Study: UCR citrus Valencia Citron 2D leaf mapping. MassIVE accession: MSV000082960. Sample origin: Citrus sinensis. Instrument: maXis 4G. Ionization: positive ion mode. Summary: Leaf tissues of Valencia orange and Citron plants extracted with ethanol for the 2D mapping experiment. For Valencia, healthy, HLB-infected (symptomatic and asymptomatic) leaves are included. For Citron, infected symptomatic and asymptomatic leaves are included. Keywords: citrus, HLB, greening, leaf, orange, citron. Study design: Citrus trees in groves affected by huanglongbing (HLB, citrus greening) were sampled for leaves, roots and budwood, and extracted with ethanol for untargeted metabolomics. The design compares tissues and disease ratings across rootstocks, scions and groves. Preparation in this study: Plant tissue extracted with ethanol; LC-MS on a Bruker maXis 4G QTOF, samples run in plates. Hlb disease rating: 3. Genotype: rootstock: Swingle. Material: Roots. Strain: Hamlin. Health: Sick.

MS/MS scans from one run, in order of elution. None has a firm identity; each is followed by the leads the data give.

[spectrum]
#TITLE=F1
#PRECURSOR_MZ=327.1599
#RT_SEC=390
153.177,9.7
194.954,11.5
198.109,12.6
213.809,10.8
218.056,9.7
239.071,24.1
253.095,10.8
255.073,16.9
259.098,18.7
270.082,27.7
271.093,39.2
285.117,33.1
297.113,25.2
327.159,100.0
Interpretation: Tentative composition C20H23O4+. This scan alone may not settle the call.

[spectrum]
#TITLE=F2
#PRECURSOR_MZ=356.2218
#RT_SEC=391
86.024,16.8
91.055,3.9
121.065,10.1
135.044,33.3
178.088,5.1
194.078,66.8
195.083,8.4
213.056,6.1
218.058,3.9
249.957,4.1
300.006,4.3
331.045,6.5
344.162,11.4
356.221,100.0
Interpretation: Tentative composition C22H30NO3+.

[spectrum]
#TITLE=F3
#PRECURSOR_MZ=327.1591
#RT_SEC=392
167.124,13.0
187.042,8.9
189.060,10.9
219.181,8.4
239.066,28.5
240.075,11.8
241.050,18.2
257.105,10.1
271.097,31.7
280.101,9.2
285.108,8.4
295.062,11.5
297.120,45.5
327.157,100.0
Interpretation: Tentative composition C20H23O4+.

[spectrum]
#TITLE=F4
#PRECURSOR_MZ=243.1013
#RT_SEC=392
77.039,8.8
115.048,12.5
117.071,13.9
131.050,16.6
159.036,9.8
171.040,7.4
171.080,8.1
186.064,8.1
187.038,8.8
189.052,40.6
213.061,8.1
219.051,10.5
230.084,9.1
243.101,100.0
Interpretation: Composition C15H15O3+; not identified further. This scan alone may not settle the call.

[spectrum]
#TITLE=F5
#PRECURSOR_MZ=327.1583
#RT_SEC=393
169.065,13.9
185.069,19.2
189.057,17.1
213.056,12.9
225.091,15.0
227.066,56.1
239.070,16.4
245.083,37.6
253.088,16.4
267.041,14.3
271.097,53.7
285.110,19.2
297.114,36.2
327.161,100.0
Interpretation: Composition C20H23O4+; not identified further.

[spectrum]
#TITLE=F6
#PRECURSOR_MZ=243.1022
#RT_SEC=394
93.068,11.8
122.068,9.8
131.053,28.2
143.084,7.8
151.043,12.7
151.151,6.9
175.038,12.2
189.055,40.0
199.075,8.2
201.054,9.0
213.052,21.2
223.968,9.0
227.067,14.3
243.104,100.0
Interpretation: Tentative composition C15H15O3+. Possibly formed in the source.

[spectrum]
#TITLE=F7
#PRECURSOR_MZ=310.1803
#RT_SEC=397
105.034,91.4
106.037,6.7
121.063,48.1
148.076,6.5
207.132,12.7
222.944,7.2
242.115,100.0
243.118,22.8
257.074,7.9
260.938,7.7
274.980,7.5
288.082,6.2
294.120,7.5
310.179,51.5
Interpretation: Composition C20H24NO2+; not identified further. This scan alone may not settle the call.

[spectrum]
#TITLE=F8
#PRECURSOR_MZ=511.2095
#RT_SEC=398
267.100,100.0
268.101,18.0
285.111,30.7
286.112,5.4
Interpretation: Tentative composition C30H32NaO6+.

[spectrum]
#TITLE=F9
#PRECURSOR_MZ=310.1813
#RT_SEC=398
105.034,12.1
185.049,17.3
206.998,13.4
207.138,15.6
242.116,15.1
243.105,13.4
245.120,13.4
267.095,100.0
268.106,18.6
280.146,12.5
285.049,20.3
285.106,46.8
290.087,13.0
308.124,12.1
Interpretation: Tentative composition C20H24NO2+. This scan alone may not settle the call. Some main peaks are unassigned, so the spectrum may be mixed.

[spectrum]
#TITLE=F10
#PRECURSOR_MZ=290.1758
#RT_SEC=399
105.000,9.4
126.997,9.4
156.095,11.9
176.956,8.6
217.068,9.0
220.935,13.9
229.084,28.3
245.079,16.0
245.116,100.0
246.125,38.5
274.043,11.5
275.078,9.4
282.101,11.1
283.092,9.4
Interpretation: Tentative composition C17H24NO3+. This scan alone may not settle the call.
Assigned peaks: 245.116 C15H17O3+

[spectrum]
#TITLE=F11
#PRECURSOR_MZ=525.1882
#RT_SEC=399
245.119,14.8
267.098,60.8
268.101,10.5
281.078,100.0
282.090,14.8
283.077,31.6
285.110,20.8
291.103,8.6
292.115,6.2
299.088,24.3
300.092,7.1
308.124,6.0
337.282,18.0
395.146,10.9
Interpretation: Tentative composition C30H30NaO7+.
Assigned peaks: 291.103 C19H15O3+ | 281.078 C15H14NaO4+ | 267.098 C15H16NaO3+ | 245.119 C15H17O3+

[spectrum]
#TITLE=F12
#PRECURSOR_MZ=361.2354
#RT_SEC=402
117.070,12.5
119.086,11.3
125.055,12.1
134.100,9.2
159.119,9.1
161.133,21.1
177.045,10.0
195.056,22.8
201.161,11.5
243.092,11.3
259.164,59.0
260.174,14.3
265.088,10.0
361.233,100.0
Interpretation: C20H34NaO4+; most likely C20H34O4 as [M+Na]+. No structure assigned. This scan alone may not settle the call.
Assigned peaks: 361.233 C20H34NaO4+ (precursor) | 259.164 C15H24NaO2+ | 161.133 C12H17+ | 119.086 C9H11+ | 117.070 C9H9+

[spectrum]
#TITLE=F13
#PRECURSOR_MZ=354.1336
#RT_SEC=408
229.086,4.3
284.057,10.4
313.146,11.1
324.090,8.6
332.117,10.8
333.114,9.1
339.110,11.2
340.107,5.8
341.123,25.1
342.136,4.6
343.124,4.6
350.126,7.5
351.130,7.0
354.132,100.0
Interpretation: Tentative composition C20H20NO5+.

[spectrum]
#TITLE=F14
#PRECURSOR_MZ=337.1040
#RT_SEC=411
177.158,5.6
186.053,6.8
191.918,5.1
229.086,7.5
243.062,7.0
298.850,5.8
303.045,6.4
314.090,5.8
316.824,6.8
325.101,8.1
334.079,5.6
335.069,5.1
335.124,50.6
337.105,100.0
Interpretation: Tentative composition C20H17O5+. This scan alone may not settle the call.

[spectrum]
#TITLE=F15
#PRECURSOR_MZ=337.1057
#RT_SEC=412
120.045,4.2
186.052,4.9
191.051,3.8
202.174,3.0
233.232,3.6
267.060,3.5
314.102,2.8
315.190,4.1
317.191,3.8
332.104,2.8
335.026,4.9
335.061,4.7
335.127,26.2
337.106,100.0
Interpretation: Tentative composition C20H17O5+. This scan alone may not settle the call.

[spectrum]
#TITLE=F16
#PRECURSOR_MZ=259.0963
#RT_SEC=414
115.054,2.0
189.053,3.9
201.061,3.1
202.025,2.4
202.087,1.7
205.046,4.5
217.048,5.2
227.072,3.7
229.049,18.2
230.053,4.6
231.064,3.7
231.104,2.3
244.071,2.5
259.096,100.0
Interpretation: C15H15O4+; most likely C15H14O4 as [M+H]+. No structure assigned.
Structure candidates for C15H14O4 [M+H]+, most likely first: 0.10 Xanthoxyletin, COc1c2c(cc3oc(=O)ccc13)OC(C)(C)C=C2 | 0.06 5-Methoxyseselin, COc1cc2c(c3oc(=O)ccc13)C=CC(C)(C)O2 | 0.05 Alloxanthoxyletin, COc1cc2oc(=O)ccc2c2c1C=CC(C)(C)O2 | 0.79 none of these
Assigned peaks: 259.096 C15H15O4+ (precursor) | 231.064 C13H11O4+ | 229.049 C13H9O4+ | 227.072 C14H11O3+ | 217.048 C12H9O4+ | 189.053 C11H9O3+ | 115.054 C9H7+

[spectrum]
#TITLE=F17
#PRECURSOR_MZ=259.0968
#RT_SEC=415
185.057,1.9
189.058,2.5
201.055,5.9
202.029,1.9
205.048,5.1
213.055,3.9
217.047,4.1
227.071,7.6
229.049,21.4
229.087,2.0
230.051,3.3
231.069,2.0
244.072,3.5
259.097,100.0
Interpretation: C15H15O4+; most likely C15H14O4 as [M+H]+. No structure assigned.
Structure candidates for C15H14O4 [M+H]+, most likely first: 0.24 Xanthoxyletin, COc1c2c(cc3oc(=O)ccc13)OC(C)(C)C=C2 | 0.07 5-Methoxyseselin, COc1cc2c(c3oc(=O)ccc13)C=CC(C)(C)O2 | 0.69 none of these
Assigned peaks: 259.097 C15H15O4+ (precursor) | 229.087 C14H13O3+ | 229.049 C13H9O4+ | 227.071 C14H11O3+ | 213.055 C13H9O3+ | 205.048 C11H9O4+ | 201.055 C12H9O3+

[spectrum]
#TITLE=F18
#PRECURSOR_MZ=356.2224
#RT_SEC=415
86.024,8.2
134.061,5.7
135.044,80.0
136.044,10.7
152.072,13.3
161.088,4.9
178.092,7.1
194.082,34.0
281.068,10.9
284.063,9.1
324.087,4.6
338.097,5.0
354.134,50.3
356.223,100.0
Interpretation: Tentative composition C22H30NO3+.
Assigned peaks: 356.223 C22H30NO3+ (precursor) | 194.082 C10H12NO3+ | 135.044 C8H7O2+ | 134.061 C8H8NO+ | 86.024 C3H4NO2+

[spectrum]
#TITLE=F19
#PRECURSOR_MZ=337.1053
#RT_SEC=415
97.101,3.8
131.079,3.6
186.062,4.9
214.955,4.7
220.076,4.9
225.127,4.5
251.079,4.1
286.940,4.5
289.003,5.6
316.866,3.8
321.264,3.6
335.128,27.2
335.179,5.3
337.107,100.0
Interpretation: Tentative composition C20H17O5+. This scan alone may not settle the call.

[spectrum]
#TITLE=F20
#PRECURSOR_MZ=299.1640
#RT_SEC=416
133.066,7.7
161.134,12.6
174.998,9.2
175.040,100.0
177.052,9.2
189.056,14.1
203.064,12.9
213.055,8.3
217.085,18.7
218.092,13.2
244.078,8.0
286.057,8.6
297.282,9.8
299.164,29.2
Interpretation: C19H23O3+; most likely C19H22O3 as [M+H]+. No structure assigned.
Assigned peaks: 299.164 C19H23O3+ (precursor) | 217.085 C13H13O3+ | 213.055 C13H9O3+ | 189.056 C11H9O3+ | 175.040 C10H7O3+ | 161.134 C12H17+ | 133.066 C9H9O+

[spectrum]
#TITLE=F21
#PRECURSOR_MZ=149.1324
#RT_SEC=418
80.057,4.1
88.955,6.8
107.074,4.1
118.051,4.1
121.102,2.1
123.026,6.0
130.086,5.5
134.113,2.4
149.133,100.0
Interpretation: Composition C11H17+; not identified further. This scan alone may not settle the call.

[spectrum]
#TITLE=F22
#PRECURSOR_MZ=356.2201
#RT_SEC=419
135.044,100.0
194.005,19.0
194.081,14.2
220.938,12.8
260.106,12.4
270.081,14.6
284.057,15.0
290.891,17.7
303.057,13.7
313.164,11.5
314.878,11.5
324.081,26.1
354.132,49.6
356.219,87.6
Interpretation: Tentative composition C22H30NO3+. This scan alone may not settle the call.

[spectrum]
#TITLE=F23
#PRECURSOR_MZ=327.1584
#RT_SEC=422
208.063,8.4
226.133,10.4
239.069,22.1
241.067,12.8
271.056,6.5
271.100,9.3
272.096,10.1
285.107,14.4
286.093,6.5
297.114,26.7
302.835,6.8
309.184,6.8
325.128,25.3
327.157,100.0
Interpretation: Tentative composition C20H23O4+.

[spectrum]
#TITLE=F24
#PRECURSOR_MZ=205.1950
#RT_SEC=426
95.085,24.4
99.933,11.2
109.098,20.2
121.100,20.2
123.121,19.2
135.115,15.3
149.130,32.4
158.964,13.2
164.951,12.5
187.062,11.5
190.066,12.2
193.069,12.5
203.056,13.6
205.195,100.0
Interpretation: Composition C15H25+; not identified further. Some main peaks are unassigned, so the spectrum may be mixed.

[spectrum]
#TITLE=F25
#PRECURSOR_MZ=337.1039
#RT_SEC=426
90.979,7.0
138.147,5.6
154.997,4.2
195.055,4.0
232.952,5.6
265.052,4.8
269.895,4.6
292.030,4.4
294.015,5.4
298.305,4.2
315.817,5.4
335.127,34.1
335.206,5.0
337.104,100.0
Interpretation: Tentative composition C18H18NaO5+. This ion alone may not settle the call.

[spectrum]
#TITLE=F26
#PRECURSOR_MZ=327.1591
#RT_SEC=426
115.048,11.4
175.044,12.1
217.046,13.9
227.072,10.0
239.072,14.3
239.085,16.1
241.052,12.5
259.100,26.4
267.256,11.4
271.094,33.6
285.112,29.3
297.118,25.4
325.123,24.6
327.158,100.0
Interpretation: Tentative composition C20H23O4+.

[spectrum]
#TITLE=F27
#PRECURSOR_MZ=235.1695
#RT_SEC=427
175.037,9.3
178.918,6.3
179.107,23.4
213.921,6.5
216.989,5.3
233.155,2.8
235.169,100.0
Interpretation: Tentative composition C15H23O2+.

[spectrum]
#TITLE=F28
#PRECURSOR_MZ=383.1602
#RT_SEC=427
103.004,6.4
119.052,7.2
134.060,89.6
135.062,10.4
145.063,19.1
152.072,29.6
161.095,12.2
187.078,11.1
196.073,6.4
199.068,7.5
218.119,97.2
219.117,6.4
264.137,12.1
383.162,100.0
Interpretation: C21H23N2O5+; most likely C21H22N2O5 as [M+H]+. No structure assigned.
Assigned peaks: 383.162 C21H23N2O5+ (precursor) | 264.137 C18H18NO+ | 219.117 C17H15+ | 218.119 C13H16NO2+ | 161.095 C11H13O+ | 152.072 C8H10NO2+ | 145.063 C10H9O+ | 134.060 C8H8NO+

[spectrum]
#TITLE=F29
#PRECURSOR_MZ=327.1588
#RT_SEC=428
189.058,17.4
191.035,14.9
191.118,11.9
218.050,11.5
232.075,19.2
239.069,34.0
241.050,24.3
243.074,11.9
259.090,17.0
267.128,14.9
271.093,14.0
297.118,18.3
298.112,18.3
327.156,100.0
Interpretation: Tentative composition C20H23O4+.
